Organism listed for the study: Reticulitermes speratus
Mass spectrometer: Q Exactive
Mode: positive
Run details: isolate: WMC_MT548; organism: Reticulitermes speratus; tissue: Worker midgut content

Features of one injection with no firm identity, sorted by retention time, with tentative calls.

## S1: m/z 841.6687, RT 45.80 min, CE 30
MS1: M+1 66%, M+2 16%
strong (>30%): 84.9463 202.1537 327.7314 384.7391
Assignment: Best ion formula, uncertain: C51H94KO6+. This ion alone may not settle the call. Much of the strong signal is not assigned to this ion.

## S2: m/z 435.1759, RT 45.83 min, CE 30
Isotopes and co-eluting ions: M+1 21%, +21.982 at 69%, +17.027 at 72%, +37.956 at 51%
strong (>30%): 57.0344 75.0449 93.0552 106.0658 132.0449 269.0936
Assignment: Best ion formula, uncertain: C21H27N2O8+. Estimated probability 0.63.
Candidates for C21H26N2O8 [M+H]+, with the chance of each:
  O=C(Nc1ccc(Cc2ccc(NC(=O)OCC(O)CO)cc2)cc1)OCC(O)CO (in silico) (0.18)
  other (0.82)
Peak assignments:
  57.0344 C3H5O+
  75.0449 C3H7O2+
  93.0552 C3H9O3+
  106.0658 C7H8N+
  132.0449 C8H6NO+
  269.0936 C15H13N2O3+

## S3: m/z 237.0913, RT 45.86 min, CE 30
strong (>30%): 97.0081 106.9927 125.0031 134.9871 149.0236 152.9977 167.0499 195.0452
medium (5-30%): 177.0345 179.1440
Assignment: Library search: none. Formula: undetermined. Neutral losses: C3H6 to 195.0452. The spectrum may be mixed.

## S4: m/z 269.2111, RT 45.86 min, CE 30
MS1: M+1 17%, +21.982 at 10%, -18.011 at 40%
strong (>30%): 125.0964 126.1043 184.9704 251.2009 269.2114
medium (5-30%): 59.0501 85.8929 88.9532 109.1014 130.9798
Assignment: [M+H-H2O]+ of C16H30O4; best candidate, uncertain: 2,2,4-Trimethyl-1,3-pentadienol diisobutyrate, CC(C)C(=O)OCC(C)(C)C(OC(=O)C(C)C)C(C)C. This ion alone may not settle the call. Estimated probability 0.54.
Peak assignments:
  59.0501 C3H7O+
  109.1014 C8H13+
  125.0964 C8H13O+
  251.2009 C16H27O2+ (loss of H2O)
  269.2114 C16H29O3+ precursor

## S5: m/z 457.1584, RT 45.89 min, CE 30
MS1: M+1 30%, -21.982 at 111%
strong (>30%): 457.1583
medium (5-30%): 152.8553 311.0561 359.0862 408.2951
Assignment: Ion C21H26N2NaO8+, likely [M+Na]+ of C21H26N2O8; structure open. This ion alone may not settle the call. Estimated probability 0.77.
Peak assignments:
  359.0862 C15H16N2NaO7+ (loss of C6H10O)
  457.1583 C21H26N2NaO8+ precursor

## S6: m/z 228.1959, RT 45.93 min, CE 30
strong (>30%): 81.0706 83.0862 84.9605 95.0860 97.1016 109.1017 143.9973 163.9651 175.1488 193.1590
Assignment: Tentatively 1-(heptan-2-ylamino)cyclopentane-1-carboxylic acid, CCCCCC(C)NC1(C(=O)O)CCCC1 or a related isomer (C13H25NO2, [M+H]+). Class: Carboxylic acids and derivatives. Estimated probability 0.61. The spectrum may be mixed.
Candidates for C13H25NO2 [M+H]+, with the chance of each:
  1-(heptan-2-ylamino)cyclopentane-1-carboxylic acid, CCCCCC(C)NC1(C(=O)O)CCCC1 (0.47)
  other (0.53)
Peak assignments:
  81.0706 C6H9+
  83.0862 C6H11+
  95.0860 C7H11+
  97.1016 C7H13+
  109.1017 C8H13+
  175.1488 C13H19+ (loss of 2 H2O + NH3)
  193.1590 C13H21O+ (loss of H2O + NH3)

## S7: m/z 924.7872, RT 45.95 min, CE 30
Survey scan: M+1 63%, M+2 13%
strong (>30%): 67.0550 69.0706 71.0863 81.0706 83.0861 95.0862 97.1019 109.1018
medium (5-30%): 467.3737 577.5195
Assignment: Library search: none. Formula: undetermined.

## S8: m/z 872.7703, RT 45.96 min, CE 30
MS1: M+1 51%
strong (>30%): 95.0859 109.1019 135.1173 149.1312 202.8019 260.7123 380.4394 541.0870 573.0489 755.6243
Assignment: Best ion formula, uncertain: C55H102NO6+.
